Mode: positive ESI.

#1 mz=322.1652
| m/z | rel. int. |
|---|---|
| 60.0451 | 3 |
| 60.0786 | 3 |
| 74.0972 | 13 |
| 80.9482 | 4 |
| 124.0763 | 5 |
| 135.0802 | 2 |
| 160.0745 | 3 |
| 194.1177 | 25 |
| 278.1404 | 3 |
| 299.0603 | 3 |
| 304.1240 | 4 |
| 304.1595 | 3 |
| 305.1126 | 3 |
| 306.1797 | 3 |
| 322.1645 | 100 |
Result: Ion formula probably C17H24NO5+. This scan alone may not settle the call. Retention 1.1 min.

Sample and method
Source given for the study: environmental samples
Acquired on: Q Exactive
Study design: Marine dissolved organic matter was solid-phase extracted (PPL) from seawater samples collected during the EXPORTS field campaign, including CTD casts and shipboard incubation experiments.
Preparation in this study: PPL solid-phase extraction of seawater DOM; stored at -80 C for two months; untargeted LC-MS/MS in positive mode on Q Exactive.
This injection: method: LC-MS/MS positive mode, Q Exactive; material: seawater dissolved organic matter (PPL extract); setting: shipboard incubation experiment
Study: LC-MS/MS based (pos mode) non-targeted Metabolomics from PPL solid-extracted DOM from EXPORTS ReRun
Keywords: dom, EXPORTS, Marine Metabolomics
